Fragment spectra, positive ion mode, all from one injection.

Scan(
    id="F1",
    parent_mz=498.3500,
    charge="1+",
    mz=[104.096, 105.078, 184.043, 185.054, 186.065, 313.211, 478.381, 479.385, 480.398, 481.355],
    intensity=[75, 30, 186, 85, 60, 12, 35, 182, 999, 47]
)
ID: Best ion formula, uncertain: C24H51NO7P+. What was isolated is the M+2 isotope of that ion. Retention 23.5 min.

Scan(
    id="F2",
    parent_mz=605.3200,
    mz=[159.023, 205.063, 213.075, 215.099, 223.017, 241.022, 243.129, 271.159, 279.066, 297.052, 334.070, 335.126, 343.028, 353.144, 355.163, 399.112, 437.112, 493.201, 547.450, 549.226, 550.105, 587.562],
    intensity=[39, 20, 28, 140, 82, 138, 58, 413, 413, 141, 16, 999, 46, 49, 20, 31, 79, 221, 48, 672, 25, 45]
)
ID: Composition C33H51O6P2+; not identified further. A better scan would help confirm this. Retention 25.6 min.

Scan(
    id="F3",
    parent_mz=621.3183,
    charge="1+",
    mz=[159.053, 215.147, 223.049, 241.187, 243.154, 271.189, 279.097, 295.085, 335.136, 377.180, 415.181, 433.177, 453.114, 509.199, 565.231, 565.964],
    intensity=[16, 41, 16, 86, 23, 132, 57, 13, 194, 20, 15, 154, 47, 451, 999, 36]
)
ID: Composition C33H51O7P2+; not identified further. A better scan would help confirm this. Some main peaks are unassigned, so the spectrum may be mixed. Retention 25.8 min.

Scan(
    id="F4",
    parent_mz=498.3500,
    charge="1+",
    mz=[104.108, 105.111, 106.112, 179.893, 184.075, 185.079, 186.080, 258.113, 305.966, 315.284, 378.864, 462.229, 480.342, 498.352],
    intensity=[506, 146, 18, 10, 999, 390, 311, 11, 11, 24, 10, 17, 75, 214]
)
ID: Best ion formula, uncertain: C24H51NO7P+. What was isolated is the M+2 isotope of that ion. Retention 23.4 min.

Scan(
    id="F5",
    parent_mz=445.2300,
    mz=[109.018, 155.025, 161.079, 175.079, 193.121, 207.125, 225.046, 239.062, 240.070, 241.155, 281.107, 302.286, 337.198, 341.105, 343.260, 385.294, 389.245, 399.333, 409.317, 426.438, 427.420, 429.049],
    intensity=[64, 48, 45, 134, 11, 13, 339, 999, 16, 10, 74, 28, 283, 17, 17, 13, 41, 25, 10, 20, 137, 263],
    ann=["", "", "", "", "", "", "C8H9N4O2S+", "C9H11N4O2S+", "", "", "C15H13N4O2+", "", "C18H29N2O2S+", "", "", "", "", "", "", "", "", ""]
)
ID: Best ion formula, uncertain: C23H33N4O3S+. Retention 24.9 min.

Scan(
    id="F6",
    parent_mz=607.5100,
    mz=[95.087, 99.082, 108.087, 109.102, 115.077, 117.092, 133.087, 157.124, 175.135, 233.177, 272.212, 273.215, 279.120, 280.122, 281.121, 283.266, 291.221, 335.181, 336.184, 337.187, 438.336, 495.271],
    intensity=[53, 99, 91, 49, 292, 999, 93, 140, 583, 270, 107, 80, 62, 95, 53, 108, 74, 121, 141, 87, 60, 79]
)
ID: Ranked ion formulas (unconfirmed): C36H67N2O5+ (72% of fragment height). Assuming C36H67N2O5+: fragment formulas: 291.221 C15H31O5+, 283.266 C18H35O2+, 280.122 C14H18NO5+, 233.177 C12H25O4+, 175.135 C9H19O3+, 157.124 C9H17O2+, 117.092 C6H13O2+, 115.077 C6H11O2+, 109.102 C8H13+, 99.082 C6H11O+, 95.087 C7H11+. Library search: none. Retention 25.6 min.

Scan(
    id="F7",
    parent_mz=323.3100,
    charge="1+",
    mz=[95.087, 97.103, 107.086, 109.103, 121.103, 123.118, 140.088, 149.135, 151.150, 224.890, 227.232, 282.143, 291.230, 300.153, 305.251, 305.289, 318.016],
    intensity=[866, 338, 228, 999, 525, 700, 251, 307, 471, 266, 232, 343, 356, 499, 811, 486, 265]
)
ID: By mass alone: 149.135 C11H17+, 123.118 C9H15+, 121.103 C9H13+, 109.103 C8H13+, 97.103 C7H13+, 95.087 C7H11+. No confident formula. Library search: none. Retention 24.9 min.

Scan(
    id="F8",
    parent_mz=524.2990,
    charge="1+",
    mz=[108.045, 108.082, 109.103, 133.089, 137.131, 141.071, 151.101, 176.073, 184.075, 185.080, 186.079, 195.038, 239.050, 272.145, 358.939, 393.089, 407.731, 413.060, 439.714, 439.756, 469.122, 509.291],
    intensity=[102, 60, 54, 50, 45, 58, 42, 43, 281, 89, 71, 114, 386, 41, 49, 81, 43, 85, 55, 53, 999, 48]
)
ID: By mass alone: 141.071 C11H9+, 109.103 C8H13+, 108.082 C7H10N+. No confident formula. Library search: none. Retention 24.4 min.

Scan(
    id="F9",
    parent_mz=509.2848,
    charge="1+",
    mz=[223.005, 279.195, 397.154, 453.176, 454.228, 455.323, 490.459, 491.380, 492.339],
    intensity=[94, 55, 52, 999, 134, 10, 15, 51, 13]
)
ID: Composition C29H43NaO4P+; not identified further. Another ion of the same compound would help confirm this. Retention 23.0 min.

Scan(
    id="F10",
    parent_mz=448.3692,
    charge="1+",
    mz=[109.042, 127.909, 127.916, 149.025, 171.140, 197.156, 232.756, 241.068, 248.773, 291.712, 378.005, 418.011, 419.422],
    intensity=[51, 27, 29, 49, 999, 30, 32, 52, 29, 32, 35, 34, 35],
    ann=["", "", "", "", "C10H19O2+", "", "", "", "", "", "", "", ""]
)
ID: Best ion formula, uncertain: C24H50NO6+. A better scan would help confirm this. Retention 25.0 min.

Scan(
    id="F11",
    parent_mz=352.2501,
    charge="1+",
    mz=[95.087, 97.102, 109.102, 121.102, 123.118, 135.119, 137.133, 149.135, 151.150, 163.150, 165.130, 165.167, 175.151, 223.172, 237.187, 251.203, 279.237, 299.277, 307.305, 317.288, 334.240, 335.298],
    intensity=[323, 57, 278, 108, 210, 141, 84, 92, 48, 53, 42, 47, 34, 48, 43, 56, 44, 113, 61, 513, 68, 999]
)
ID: By mass alone: 163.150 C12H19+, 149.135 C11H17+, 137.133 C10H17+, 135.119 C10H15+, 123.118 C9H15+, 121.102 C9H13+, 109.102 C8H13+, 97.102 C7H13+, 95.087 C7H11+. No confident formula. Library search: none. Retention 23.9 min.

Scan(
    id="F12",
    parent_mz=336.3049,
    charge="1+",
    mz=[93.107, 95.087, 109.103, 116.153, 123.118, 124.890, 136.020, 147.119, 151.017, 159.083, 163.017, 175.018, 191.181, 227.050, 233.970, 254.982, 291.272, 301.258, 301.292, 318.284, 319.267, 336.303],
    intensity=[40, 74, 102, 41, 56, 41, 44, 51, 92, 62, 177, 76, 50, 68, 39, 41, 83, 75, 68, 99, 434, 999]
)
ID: By mass alone: 123.118 C9H15+, 109.103 C8H13+, 95.087 C7H11+. No confident formula. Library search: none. Retention 24.0 min.

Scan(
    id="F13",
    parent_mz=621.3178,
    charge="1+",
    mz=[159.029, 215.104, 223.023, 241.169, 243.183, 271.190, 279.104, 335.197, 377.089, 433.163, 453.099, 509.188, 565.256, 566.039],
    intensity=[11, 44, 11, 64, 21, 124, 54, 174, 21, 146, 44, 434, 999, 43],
    ann=["", "", "", "", "", "", "", "", "", "", "", "", "C29H43O7P2+ (loss of C4H8)", ""]
)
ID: Ion C33H51O7P2+, likely [M+H]+ of C33H50O7P2; structure open. A better scan would help confirm this. Retention 24.7 min.
Structure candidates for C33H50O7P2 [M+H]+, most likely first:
  CC(C)(C)c1ccc(OP2OCC3(CO2)COP(=O)(Oc2ccc(C(C)(C)C)cc2C(C)(C)C)OC3)c(C(C)(C)C)c1: 0.29
  CC(C)(C)c1ccc(OP2(=O)OCC3(CO2)COP(=O)(c2ccc(C(C)(C)C)cc2C(C)(C)C)OC3)c(C(C)(C)C)c1 (in silico): 0.03
  something else: 0.68

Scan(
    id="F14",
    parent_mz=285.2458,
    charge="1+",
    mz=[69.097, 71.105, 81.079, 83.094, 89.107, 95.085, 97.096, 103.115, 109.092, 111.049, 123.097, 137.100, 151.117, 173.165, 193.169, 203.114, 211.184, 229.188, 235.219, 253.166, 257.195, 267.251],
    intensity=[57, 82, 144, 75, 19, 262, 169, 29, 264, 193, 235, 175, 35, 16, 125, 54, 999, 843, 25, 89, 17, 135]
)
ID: Composition C17H33O3+; not identified further. A better scan would help confirm this. Some main peaks are unassigned, so the spectrum may be mixed. Retention 24.7 min.

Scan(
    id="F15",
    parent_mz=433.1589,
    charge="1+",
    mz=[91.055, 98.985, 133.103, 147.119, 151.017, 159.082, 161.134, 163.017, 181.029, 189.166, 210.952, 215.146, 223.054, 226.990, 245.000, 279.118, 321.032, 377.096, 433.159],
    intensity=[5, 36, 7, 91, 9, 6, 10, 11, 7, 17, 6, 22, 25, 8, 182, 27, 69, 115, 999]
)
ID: Losses from the precursor: C4H8 to 377.096. By mass alone: 161.134 C12H17+, 147.119 C11H15+. Ranked ion formulas (unconfirmed): C19H31O7P2+ (97% of fragment height). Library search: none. Retention 23.6 min.

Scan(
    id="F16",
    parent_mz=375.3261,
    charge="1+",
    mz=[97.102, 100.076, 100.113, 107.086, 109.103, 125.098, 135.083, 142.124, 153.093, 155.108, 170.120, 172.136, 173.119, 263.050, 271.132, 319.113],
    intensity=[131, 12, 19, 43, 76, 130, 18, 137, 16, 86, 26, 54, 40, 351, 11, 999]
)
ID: By mass alone: 172.136 C9H18NO2+, 155.108 C9H15O2+, 142.124 C8H16NO+, 125.098 C8H13O+, 109.103 C8H13+, 97.102 C7H13+. No confident formula. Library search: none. Retention 22.9 min.

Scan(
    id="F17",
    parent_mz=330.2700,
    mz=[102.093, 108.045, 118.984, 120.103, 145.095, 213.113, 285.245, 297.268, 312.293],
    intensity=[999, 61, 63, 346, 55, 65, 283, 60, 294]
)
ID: By mass alone: 120.103 C5H14NO2+, 102.093 C5H12NO+. No confident formula. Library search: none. Retention 23.1 min.

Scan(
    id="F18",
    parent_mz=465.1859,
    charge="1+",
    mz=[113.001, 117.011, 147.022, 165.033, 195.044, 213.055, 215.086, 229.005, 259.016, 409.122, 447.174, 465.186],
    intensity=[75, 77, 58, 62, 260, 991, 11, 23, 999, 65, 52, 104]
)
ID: Ranked ion formulas (unconfirmed): C20H35O8P2+ (100% of fragment height). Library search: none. Retention 25.2 min.

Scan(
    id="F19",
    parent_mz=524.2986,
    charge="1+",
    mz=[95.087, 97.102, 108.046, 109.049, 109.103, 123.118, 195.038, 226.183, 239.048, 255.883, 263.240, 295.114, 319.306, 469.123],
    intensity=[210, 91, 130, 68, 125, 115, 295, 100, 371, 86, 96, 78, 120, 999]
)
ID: By mass alone: 123.118 C9H15+, 109.103 C8H13+, 97.102 C7H13+, 95.087 C7H11+. No confident formula. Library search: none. Retention 23.1 min.

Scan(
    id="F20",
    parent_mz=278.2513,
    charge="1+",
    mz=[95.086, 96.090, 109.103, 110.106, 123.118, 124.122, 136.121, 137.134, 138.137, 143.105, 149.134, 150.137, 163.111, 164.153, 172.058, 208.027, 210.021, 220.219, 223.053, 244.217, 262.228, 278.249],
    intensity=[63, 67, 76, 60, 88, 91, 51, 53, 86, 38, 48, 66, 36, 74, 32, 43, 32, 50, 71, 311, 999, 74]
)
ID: Composition C18H32NO+; not identified further. A better scan would help confirm this. Retention 24.2 min.

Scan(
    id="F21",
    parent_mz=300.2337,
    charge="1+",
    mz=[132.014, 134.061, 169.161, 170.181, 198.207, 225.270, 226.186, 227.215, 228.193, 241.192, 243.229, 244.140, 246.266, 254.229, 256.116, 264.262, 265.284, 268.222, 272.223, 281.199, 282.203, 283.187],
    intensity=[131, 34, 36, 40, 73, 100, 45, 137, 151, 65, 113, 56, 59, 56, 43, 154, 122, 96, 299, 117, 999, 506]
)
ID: Best ion formula, uncertain: C18H31NNaO+. Another ion of the same compound would help confirm this. Some main peaks are unassigned, so the spectrum may be mixed. Retention 24.8 min.

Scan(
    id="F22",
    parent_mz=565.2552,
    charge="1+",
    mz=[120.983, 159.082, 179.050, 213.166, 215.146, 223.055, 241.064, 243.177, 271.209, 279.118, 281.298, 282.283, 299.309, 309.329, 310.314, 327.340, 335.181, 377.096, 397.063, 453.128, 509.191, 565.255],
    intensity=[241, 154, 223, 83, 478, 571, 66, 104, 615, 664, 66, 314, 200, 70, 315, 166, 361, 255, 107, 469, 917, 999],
    ann=["", "C11H11O+", "C6H12O4P+", "C16H21+", "C15H19O+", "C11H12O3P+", "C11H14O4P+", "C17H23O+", "C19H27O+", "C15H20O3P+", "", "", "", "", "", "", "C19H28O3P+", "C15H23O7P2+", "C17H19O7P2+", "C21H27O7P2+", "C25H35O7P2+ (loss of C4H8)", "C29H43O7P2+ (precursor)"]
)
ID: Best ion formula, uncertain: C29H43O7P2+. Retention 25.7 min.

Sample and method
Organism or sample type: Mus musculus
Instrument: LTQ Orbitrap Velos
Study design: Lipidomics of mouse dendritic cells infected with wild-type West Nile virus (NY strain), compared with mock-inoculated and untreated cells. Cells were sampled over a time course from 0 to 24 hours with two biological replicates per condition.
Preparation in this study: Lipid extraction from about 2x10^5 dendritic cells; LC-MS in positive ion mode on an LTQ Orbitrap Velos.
Time: 24 h
Method: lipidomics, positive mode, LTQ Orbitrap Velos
Material: dendritic cells
Treatment: mock inoculum
Project: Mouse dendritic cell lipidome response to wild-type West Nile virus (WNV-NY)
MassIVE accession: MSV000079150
